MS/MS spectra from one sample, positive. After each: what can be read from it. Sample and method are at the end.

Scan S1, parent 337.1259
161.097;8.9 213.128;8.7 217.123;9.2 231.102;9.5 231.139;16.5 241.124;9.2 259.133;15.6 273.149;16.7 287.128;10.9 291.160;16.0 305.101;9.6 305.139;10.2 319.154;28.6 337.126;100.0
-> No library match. Formula: undetermined. Mass differences fit CH4O to 305.101. tR 414 s.

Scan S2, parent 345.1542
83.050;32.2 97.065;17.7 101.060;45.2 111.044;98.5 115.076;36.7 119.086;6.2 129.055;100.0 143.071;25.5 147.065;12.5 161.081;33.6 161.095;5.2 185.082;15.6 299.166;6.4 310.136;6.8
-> C16H25O8+; most likely C16H24O8 as [M+H]+. No structure assigned. tR 355 s.

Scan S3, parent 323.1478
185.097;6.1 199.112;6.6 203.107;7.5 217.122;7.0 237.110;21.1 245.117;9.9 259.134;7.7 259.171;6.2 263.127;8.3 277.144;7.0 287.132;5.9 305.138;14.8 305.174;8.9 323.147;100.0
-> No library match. Formula: undetermined. Mass differences fit H2O to 305.138, CH2O2 to 277.144, C2H4O2 to 263.127. tR 381 s.

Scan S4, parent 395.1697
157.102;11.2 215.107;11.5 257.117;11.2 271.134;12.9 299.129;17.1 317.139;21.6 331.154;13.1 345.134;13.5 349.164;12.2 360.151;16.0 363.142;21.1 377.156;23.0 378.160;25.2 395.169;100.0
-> Fragment formulas: 345.134 C19H21O6+, 317.139 C18H21O5+, 299.129 C18H19O4+, 271.134 C17H19O3+, 257.117 C16H17O3+, 215.107 C14H15O2+. Tentative composition C20H27O8+. tR 373 s.
Chance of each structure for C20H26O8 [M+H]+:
COC(=O)C(C)C1OC(=O)C=C2C1C(O)C1OC(=O)C3(C)CCC(O)C2(C)C13 (14%)
something else (86%)

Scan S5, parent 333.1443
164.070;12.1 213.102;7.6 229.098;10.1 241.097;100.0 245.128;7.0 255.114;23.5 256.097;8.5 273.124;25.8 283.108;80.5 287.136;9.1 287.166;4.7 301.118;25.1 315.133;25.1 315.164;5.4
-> C17H21N2O5+; most likely C17H20N2O5 as [M+H]+. No structure assigned. tR 320 s.

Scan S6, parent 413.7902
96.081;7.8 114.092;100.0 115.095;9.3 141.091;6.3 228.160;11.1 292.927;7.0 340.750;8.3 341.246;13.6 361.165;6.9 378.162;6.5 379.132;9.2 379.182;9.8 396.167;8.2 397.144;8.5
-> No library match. Formula: undetermined. By mass alone: 141.091 C8H13O2+, 114.092 C6H12NO+. tR 336 s.

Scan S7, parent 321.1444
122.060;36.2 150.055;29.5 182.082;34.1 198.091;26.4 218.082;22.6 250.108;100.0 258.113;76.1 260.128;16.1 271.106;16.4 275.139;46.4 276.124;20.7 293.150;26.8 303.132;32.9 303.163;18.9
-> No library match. Formula: undetermined. Mass differences fit CO to 293.150, CH3NO to 276.124, CH2O2 to 275.139. By mass alone: 122.060 C7H8NO+. tR 332 s.

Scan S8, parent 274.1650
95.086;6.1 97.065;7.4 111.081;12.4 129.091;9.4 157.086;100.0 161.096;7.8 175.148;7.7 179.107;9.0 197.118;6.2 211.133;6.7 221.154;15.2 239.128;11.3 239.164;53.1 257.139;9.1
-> Fragment formulas: 257.139 C13H21O5+, 239.128 C13H19O4+, 179.107 C11H15O2+, 157.086 C8H13O3+, 129.091 C7H13O2+, 111.081 C7H11O+. Tentative composition C13H24NO5+. tR 421 s.

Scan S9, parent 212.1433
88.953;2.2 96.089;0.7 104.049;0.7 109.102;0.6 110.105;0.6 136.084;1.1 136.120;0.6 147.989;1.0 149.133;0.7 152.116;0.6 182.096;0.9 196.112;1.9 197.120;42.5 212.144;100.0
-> C15H18N+; most likely C15H17N as [M+H]+. No structure assigned. tR 379 s.

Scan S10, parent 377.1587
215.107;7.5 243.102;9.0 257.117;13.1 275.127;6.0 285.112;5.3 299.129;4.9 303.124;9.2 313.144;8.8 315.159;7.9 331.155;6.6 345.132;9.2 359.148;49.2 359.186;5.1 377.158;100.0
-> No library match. Formula candidates: C15H26ClN4O5+, score 0.11. Mass differences fit H2O to 359.148, CH4O to 345.132, CH2O2 + H2O to 313.144, C6H10O5 to 215.107. tR 411 s.

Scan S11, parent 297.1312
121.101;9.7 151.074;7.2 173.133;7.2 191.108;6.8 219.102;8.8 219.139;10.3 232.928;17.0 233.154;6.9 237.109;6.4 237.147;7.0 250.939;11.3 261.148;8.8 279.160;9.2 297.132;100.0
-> Tentative composition C13H22NaO6+. The call may need more than this one scan. tR 425 s.

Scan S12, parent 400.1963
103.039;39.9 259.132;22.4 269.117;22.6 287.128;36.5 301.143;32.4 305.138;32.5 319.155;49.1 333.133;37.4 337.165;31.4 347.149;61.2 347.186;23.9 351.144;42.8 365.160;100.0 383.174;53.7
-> C19H30NO8+; most likely C19H26O8 as [M+NH4]+. No structure assigned. A better scan would help confirm this. tR 329 s.

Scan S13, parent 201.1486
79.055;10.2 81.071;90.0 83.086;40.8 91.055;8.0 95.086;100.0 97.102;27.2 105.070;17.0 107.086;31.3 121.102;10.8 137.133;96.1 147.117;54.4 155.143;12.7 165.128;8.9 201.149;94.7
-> C11H21O3+; most likely C11H20O3 as [M+H]+. No structure assigned. tR 438 s.
Chance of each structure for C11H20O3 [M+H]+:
9-acetyl pelargonic acid, CC(=O)CCCCCCCCC(=O)O (27%)
something else (73%)

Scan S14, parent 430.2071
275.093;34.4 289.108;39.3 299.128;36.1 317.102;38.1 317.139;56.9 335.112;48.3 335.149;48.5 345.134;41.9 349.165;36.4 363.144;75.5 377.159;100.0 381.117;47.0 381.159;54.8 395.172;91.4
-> Peaks explained: 377.159 C20H25O7+, 363.144 C19H23O7+, 317.139 C18H21O5+. Tentative composition C20H32NO9+. tR 331 s.

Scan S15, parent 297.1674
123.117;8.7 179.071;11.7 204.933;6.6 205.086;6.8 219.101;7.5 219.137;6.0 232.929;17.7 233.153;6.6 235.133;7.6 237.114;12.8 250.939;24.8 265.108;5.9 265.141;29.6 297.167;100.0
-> Tentative composition C14H26NaO5+. Another ion of the same compound would help confirm this. tR 440 s.

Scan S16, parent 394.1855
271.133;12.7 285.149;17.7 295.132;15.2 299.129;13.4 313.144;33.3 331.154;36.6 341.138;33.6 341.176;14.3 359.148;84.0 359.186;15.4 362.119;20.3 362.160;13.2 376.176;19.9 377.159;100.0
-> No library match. Formula: undetermined. Mass differences fit NH3 to 377.159, H2O to 376.176, CH4O to 362.160, H2O + NH3 to 359.148. tR 346 s.

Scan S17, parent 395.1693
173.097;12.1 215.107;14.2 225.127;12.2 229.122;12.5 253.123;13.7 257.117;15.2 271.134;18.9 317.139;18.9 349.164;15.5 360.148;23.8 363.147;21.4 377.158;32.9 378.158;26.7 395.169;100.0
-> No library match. Formula: undetermined. Mass differences fit CH2O2 to 349.164, C6H12O6 to 215.107. tR 345 s.

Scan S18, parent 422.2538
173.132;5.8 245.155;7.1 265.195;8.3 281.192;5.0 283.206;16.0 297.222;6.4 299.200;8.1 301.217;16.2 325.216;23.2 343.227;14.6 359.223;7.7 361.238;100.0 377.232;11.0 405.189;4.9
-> Fragment formulas: 377.232 C22H33O5+, 361.238 C22H33O4+, 343.227 C22H31O3+, 325.216 C22H29O2+, 301.217 C20H29O2+, 283.206 C20H27O+. C23H36NO6+; most likely C23H32O6 as [M+NH4]+. No structure assigned. tR 428 s.

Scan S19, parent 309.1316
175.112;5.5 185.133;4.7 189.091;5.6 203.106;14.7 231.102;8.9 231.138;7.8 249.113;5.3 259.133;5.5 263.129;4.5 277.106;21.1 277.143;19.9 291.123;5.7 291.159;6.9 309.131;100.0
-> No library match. Formula: undetermined. Mass differences fit CH4O to 277.106. tR 432 s.

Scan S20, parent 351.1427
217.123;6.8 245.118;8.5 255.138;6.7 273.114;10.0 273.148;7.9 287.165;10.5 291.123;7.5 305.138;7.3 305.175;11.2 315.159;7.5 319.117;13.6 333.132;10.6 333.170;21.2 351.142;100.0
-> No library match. Formula: undetermined. Mass differences fit H2O to 333.132, CH4O to 319.117, CH2O2 to 305.138, C2H4O2 to 291.123. tR 405 s.

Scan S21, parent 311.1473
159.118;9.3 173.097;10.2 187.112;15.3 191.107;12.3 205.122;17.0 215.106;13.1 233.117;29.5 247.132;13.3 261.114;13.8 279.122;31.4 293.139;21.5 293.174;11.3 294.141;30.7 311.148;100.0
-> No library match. Formula: undetermined. Mass differences fit CH4O to 279.122, CH2O2 + H2O to 247.132. By mass alone: 159.118 C12H15+. tR 427 s.

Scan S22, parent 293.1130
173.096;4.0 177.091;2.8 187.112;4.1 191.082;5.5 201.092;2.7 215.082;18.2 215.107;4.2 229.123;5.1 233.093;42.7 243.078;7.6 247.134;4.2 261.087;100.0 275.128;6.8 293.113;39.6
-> Tentative composition C14H17N2O5+. tR 331 s.

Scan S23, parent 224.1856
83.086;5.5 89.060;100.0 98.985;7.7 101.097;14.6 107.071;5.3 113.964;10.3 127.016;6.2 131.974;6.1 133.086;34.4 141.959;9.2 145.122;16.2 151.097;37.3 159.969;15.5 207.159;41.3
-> Best structure, with high confidence: Triethylene glycol monobutyl ether, CCCCOCCOCCOCCO (C10H22O4, [M+NH4]+). A better scan would help confirm this. tR 317 s.
Chance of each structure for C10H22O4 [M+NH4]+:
Triethylene glycol monobutyl ether, CCCCOCCOCCOCCO (92%)
something else (8%)

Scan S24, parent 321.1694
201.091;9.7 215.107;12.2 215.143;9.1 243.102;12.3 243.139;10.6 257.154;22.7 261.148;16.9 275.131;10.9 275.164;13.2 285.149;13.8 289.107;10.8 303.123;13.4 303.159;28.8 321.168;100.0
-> C18H25O5+; most likely C18H24O5 as [M+H]+. No structure assigned. tR 399 s.

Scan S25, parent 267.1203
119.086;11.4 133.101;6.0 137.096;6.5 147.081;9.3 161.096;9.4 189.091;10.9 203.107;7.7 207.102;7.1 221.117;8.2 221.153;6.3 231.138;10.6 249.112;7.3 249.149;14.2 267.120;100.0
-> Main product ions: 189.091 C12H13O2+, 161.096 C11H13O+, 119.086 C9H11+. Tentative composition C12H20NaO5+. tR 394 s.

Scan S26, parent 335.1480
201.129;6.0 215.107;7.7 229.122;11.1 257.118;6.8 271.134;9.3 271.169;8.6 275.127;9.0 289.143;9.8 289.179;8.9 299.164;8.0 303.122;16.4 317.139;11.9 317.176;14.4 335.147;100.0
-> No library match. Formula: undetermined. Mass differences fit H2O to 317.139, CH4O to 303.122, CH2O2 to 289.143, C2H4O2 to 275.127. tR 417 s.

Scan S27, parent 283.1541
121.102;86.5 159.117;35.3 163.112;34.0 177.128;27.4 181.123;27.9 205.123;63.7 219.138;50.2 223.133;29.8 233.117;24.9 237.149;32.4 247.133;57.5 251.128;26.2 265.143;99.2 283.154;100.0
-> [M+H]+ of C15H22O5; probably artemisinin, CC1CCC2C(C)C(=O)OC3OC4(C)CCC1C32OO4 or a near isomer. tR 431 s.
Chance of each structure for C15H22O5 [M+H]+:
artemisinin, CC1CCC2C(C)C(=O)OC3OC4(C)CCC1C32OO4 (44%)
CCC1C(=O)OC2OC3(C)CCC4CCCC1C42OO3 (12%)
CC1CCC2CC(=O)OC3(C)OC4(C)CCC1C23OO4 (7%)
CC1CCC2C(C)C(=O)OC2C(C)(C=O)C1CC(=O)O (5%)
CC1C(=O)OC2OC3(C)CCC4(C)CCCC1C24OO3 (4%)
something else (28%)

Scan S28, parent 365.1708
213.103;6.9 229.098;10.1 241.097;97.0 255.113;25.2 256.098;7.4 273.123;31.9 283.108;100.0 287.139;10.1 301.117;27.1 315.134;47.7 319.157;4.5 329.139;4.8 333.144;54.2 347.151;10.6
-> Main product ions: 333.144 C17H21N2O5+, 283.108 C16H15N2O3+. C18H25N2O6+; most likely C18H24N2O6 as [M+H]+. No structure assigned. tR 320 s.

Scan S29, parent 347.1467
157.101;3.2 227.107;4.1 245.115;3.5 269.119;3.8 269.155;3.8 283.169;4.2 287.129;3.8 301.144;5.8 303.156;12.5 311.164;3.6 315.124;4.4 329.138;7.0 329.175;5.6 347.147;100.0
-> Assigned ions: 303.156 C16H24NaO4+, 287.129 C17H19O4+, 269.119 C17H17O3+, 245.115 C13H18NaO3+, 227.107 C15H15O2+, 157.101 C12H13+. Tentative composition C17H24NaO6+. tR 400 s.

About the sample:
Source given for the study: environmental samples
Instrument: Q Exactive
Study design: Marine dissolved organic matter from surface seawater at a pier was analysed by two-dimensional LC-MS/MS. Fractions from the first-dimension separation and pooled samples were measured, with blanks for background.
Setting: surface seawater, pier
Method: acidic mobile phase
Material: seawater dissolved organic matter
Project: 2D-DOM I
MassIVE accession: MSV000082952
